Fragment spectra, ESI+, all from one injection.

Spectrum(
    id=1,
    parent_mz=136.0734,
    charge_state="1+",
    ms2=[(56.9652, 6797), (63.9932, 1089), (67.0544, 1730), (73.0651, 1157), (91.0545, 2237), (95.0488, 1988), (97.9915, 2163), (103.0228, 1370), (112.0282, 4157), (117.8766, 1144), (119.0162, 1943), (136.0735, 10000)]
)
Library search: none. No confident formula. Retention 7.1 min.

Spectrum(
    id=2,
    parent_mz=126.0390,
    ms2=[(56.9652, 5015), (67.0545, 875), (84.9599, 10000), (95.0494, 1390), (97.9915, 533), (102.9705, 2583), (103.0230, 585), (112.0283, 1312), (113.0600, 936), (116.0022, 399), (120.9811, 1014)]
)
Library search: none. No confident formula. Retention 7.1 min.

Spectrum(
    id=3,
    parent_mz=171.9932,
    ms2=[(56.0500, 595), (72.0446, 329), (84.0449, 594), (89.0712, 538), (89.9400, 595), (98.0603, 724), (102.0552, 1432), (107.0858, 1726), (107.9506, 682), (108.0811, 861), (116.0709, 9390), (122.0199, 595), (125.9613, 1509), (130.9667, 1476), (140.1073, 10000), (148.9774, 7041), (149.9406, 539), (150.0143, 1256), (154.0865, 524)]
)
Reads as inorganic or metal-containing ion. This scan alone may not settle the call. Retention 7.2 min.

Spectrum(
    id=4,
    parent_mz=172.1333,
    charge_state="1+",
    ms2=[(56.0499, 587, "C3H6N+"), (84.0445, 619, "C4H6NO+ (loss of C5H12O)"), (89.0711, 414), (89.9400, 539), (98.0603, 760, "C5H8NO+ (loss of C4H10O)"), (102.0553, 1665, "C4H8NO2+ (loss of C5H10)"), (107.0858, 2069, "C8H11+ (loss of CH7NO2)"), (107.9505, 564), (108.0808, 757, "C7H10N+ (loss of C2H8O2)"), (116.0708, 9375, "C5H10NO2+ (loss of C4H8)"), (122.0196, 622), (125.9610, 1042), (130.9666, 966), (140.1073, 10000, "C8H14NO+ (loss of CH4O)"), (141.1111, 529), (148.9772, 5132), (149.9407, 732), (150.0144, 1515), (172.1334, 9590, "C9H18NO2+ precursor")]
)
Likely formula C9H17NO2 ([M+H]+, ion C9H18NO2+). Retention 7.2 min.

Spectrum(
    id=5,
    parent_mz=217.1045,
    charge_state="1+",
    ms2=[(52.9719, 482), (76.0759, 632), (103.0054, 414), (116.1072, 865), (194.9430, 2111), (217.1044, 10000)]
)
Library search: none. No confident formula. Retention 7.1 min.

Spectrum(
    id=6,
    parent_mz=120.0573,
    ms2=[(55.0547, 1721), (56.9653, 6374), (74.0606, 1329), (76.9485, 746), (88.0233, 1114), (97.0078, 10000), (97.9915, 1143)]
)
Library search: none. No confident formula. Retention 7.2 min.

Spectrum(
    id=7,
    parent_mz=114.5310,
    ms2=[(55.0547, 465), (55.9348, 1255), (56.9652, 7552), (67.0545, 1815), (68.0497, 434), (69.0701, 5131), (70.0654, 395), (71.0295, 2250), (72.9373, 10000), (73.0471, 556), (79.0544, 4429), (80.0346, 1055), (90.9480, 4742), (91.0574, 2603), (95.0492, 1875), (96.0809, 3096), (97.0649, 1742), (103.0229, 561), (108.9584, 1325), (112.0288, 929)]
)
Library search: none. No confident formula. Retention 7.1 min.

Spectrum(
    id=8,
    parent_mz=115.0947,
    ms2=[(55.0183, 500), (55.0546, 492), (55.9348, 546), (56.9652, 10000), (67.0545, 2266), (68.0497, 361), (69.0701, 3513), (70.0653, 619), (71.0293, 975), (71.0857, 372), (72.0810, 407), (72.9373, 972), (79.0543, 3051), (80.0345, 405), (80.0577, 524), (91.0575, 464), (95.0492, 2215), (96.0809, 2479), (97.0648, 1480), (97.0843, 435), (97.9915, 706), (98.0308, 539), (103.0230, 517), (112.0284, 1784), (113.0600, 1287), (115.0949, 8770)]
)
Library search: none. No confident formula. Retention 7.1 min.

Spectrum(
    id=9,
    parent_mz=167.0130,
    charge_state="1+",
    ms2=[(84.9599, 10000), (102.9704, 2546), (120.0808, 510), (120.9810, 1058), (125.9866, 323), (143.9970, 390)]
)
Reads as inorganic or metal-containing ion. Retention 6.9 min.

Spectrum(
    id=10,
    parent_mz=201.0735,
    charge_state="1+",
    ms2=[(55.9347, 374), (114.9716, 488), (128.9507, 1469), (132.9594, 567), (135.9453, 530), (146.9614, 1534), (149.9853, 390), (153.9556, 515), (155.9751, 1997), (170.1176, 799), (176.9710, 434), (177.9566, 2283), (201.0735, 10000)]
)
Reads as inorganic or metal-containing ion. Retention 7.0 min.

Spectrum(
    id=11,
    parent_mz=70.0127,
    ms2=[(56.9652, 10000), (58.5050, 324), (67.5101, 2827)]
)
Reads as inorganic or metal-containing ion. This scan alone may not settle the call. Retention 7.2 min.

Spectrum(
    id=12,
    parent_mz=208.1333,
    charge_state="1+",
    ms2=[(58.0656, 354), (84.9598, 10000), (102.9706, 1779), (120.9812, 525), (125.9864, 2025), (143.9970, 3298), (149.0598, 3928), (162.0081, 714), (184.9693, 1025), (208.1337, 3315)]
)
Tentative composition C12H18NO2+. Much of the strong signal is not assigned to this ion. Retention 7.0 min.

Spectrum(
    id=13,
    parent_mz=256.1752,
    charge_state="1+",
    ms2=[(60.0715, 302), (70.0655, 410), (89.0598, 10000, "C4H9O2+ (*CCOCCO)"), (133.0859, 5181, "C6H13O3+ (*CCOCCOCCO)"), (140.0684, 6504), (187.0282, 712), (205.0391, 2422), (239.1484, 603, "C10H23O6+ (loss of NH3)")]
)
[M+NH4]+ of C10H22O6, probably pentaethylene glycol, OCCOCCOCCOCCOCCO. Retention 7.1 min.
Structure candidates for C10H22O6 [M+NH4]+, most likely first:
- pentaethylene glycol, OCCOCCOCCOCCOCCO: 77%
- not listed: 23%

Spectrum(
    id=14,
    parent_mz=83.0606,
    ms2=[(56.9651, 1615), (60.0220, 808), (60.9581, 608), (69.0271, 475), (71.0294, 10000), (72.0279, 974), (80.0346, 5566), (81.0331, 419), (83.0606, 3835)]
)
Tentative composition C4H7N2+. This scan alone may not settle the call. Much of the strong signal is not assigned to this ion. Retention 7.0 min.

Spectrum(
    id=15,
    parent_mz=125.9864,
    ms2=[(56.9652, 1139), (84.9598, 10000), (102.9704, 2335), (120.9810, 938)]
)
Reads as calcium adduct ion (CaC3H4NO2+). Retention 7.1 min.

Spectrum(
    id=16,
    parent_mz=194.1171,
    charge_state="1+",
    ms2=[(58.0656, 1227, "C3H8N+"), (64.9814, 303), (71.0933, 266), (135.0444, 4639, "C8H7O2+ (loss of C3H9N)"), (142.9785, 316), (155.9746, 331), (170.9732, 579), (188.9245, 283), (194.1174, 10000, "C11H16NO2+ precursor")]
)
Tentative composition C11H16NO2+. The call may need more than this one scan. Retention 7.2 min.
Structure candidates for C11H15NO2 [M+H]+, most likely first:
- Butyl 4-aminobenzoate, CCCCOC(=O)c1ccc(N)cc1: 16%
- pentyl pyridine-4-carboxylate, CCCCCOC(=O)c1ccncc1: 4%
- not listed: 80%

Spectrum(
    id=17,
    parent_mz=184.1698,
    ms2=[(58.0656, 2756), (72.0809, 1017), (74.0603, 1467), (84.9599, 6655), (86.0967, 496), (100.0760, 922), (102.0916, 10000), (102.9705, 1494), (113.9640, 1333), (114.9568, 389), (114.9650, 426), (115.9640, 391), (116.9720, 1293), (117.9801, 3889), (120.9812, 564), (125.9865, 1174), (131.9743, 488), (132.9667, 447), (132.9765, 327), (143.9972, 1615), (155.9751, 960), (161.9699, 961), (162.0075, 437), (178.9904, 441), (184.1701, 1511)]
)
Likely formula C11H21NO ([M+H]+, ion C11H22NO+). Much of the strong signal is not assigned to this ion. Retention 7.2 min.

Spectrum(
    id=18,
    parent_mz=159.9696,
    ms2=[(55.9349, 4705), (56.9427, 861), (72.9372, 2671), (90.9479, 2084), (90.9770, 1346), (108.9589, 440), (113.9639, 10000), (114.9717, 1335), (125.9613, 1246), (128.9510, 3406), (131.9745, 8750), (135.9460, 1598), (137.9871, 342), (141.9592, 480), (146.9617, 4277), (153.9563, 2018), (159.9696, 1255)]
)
Reads as inorganic or metal-containing ion. Retention 7.2 min.

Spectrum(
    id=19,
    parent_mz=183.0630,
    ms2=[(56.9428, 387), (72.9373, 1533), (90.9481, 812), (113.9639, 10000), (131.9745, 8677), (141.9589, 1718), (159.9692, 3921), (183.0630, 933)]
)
Tentative composition C7H12NaO4+. Much of the strong signal is not assigned to this ion. Retention 7.0 min.

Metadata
This injection: method: positive mode, data-dependent MS2, Q Exactive; run type: pooled QC
Title: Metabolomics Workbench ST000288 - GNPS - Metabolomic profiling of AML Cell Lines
Keywords: Metabolomics Workbench, ST000288, In vitro study
Repository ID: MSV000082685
